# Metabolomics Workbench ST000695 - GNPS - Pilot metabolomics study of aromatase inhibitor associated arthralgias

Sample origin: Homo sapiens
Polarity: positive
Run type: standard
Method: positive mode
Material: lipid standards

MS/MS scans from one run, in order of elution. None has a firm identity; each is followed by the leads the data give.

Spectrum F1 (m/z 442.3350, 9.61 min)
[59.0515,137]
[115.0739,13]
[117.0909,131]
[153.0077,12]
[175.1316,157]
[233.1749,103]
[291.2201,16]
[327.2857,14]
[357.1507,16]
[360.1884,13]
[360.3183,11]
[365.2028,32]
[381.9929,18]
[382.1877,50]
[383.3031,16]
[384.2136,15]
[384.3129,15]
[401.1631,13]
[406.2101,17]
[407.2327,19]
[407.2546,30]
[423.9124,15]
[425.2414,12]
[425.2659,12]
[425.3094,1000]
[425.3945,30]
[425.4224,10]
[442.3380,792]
Precursor loses NH3 to 425.3094. No formula scored well. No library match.

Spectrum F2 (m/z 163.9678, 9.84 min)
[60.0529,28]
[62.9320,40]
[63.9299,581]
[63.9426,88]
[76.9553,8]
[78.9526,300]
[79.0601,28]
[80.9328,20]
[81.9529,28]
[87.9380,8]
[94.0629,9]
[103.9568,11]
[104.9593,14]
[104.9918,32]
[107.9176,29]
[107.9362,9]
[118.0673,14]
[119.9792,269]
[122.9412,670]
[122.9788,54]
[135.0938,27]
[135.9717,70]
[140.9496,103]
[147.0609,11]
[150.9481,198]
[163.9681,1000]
Likely inorganic or metal-containing ion.

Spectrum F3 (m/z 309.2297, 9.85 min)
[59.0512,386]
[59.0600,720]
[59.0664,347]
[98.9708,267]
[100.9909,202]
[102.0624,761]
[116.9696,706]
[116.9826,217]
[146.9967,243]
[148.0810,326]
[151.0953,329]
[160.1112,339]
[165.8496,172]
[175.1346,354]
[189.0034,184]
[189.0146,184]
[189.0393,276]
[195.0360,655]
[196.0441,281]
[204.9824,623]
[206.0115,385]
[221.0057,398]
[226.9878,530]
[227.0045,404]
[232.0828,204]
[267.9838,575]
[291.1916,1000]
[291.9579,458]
Small ions: 160.1112 C11H14N+, 59.0600 C2H7N2+. No formula scored well. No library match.

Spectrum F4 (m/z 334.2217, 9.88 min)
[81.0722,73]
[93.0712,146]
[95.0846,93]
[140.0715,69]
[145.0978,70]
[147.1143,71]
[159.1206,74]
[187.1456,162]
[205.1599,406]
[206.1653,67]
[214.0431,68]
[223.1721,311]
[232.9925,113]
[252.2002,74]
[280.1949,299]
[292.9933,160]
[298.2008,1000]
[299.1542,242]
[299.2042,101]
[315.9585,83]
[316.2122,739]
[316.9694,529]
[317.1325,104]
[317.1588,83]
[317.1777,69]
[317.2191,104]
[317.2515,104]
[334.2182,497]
Precursor loses H2O to 316.2122, 2 H2O to 298.2008. No formula scored well. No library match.

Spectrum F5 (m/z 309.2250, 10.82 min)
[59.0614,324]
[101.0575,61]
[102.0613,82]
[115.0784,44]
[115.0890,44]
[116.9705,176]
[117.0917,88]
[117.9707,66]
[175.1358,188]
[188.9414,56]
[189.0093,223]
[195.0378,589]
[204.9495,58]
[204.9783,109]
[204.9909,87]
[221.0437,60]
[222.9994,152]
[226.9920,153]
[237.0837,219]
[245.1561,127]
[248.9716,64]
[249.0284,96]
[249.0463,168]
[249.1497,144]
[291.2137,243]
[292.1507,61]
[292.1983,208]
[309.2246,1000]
Ion formula probably C15H33O6+. The call may need more than this one scan.

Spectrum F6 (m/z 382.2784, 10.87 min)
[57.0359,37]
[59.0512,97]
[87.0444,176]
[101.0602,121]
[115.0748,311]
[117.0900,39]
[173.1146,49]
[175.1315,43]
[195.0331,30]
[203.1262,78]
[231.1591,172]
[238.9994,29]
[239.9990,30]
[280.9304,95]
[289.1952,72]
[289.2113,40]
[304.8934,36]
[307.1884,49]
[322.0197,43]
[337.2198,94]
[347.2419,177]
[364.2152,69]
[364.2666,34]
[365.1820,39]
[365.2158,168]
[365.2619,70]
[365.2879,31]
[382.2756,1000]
Precursor loses H2O to 364.2666, H2O + NH3 to 347.2419, C2H7N to 337.2198. Ranked ion formulas (unconfirmed): C18H40NO7+ 0.77. Top candidate: [M+H]+ of C18H39NO7. Under C18H40NO7+: assigned ions: 364.2666 C18H38NO6+, 347.2419 C18H35O6+, 337.2198 C16H33O7+, 203.1262 C10H19O4+, 175.1315 C9H19O3+, 117.0900 C6H13O2+, 115.0748 C6H11O2+, 101.0602 C5H9O2+, 87.0444 C4H7O2+. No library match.

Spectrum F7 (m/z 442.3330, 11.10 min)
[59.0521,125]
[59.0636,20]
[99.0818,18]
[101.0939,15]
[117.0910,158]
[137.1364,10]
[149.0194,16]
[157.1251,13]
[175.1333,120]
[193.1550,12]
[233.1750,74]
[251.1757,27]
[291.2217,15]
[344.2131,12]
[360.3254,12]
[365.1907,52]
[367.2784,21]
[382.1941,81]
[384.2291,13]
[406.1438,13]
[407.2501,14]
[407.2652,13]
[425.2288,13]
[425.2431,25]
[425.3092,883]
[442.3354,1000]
Ranked ion formulas (unconfirmed): C25H48NO3S+ 0.27. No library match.

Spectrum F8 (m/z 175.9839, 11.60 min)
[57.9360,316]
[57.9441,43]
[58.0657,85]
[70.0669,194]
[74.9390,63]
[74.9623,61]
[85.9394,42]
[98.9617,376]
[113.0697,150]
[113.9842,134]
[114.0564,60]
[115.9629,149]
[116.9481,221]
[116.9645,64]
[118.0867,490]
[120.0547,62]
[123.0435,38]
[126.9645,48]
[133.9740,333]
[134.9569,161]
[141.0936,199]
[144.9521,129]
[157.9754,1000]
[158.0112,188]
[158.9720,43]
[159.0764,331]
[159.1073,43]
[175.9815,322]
Likely inorganic or metal-containing ion.

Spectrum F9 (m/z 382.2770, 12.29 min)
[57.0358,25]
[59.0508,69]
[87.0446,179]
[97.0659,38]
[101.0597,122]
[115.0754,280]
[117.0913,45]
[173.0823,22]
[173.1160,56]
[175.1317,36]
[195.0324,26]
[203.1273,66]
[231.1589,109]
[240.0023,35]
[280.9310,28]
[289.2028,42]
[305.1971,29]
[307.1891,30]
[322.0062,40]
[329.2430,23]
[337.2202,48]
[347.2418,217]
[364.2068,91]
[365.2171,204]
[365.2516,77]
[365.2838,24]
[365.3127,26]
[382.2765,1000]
Precursor loses NH3 to 365.2516, H2O + NH3 to 347.2418, C2H7N to 337.2202. Small ions: 117.0913 C6H13O2+, 87.0446 C4H7O2+. No formula scored well. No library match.

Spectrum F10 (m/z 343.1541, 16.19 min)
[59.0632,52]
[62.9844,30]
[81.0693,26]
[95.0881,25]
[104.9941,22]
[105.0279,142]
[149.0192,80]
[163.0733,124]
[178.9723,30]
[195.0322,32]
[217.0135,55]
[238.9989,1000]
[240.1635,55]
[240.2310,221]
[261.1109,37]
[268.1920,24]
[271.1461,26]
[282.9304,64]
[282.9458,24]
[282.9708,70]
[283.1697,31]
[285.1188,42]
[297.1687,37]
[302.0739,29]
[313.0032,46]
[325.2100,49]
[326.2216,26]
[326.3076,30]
Ion formula probably C20H23O5+. The call may need more than this one scan. Some main peaks are unassigned, so the spectrum may be mixed.

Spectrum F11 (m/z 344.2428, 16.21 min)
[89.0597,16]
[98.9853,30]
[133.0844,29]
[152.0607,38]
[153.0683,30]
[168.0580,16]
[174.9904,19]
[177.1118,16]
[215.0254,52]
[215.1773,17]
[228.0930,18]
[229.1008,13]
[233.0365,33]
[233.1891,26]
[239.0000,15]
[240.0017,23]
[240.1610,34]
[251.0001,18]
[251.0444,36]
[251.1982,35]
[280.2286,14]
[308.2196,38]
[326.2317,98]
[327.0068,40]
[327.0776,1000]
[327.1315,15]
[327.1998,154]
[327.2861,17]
Ion formula probably C18H34NO5+. The call may need more than this one scan. Some main peaks are unassigned, so the spectrum may be mixed.

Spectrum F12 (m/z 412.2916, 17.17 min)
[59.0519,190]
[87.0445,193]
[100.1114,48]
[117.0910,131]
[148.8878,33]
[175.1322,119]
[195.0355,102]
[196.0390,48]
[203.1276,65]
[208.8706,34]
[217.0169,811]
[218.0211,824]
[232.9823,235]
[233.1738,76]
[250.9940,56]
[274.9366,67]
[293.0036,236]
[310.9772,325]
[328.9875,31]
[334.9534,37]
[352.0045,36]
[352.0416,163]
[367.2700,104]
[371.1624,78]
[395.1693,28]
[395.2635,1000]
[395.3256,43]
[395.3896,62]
Precursor loses NH3 to 395.2635, CH3NO to 367.2700. Small ions: 87.0445 C4H7O2+. No formula scored well. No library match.

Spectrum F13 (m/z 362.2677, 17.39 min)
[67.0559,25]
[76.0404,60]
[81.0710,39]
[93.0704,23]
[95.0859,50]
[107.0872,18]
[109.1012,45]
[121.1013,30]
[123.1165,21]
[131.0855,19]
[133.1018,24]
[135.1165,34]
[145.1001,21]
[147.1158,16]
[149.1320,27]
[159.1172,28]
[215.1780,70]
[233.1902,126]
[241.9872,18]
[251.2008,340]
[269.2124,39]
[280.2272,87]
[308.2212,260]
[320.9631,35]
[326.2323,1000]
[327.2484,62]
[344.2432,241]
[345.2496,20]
Likely formula C22H35NO3 ([M+H]+, ion C22H36NO3+).

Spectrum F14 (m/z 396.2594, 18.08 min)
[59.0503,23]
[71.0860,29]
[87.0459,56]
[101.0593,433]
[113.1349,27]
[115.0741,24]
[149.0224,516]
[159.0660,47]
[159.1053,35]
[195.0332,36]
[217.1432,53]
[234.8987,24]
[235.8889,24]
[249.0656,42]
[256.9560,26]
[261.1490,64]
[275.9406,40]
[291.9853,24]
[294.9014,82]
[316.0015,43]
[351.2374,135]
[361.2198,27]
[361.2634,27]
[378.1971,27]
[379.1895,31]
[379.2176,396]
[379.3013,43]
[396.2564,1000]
Precursor loses CH3NO to 351.2374. Small ions: 71.0860 C5H11+. No formula scored well. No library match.

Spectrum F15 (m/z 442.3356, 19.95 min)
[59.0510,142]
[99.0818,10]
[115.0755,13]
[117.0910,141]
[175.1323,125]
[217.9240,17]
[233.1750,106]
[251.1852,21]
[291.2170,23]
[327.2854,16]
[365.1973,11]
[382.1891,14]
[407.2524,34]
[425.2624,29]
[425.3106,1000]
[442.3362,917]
Likely PPG (7), CC(O)COC(C)COC(C)COC(C)COC(C)COC(C)COC(C)CO or a close isomer (C21H44O8, [M+NH4]+). Likely class: Organooxygen compounds.
Possible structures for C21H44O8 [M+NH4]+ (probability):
PPG (7), CC(O)COC(C)COC(C)COC(C)COC(C)COC(C)COC(C)CO 0.21
CC(O)COCC(C)OCC(C)OCC(C)OCC(C)OCC(C)OCC(C)O 0.07
OCCCOCCCOCCCOCCCOCCCOCCCOCCCO 0.06
other 0.66
Annotated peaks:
m/z 442.3362 C21H48NO8+ precursor
m/z 425.3106 C21H45O8+ (NH3 lost)
m/z 233.1750 C12H25O4+
m/z 175.1323 C9H19O3+
m/z 117.0910 C6H13O2+

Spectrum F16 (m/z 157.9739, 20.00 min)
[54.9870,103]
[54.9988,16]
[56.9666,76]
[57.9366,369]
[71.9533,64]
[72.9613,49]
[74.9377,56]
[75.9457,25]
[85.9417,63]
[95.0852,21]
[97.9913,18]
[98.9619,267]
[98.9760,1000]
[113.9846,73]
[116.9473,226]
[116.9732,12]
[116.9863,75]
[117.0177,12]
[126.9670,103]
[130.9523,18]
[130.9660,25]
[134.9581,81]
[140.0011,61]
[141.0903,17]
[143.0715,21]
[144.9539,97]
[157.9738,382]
Likely inorganic or metal-containing ion.
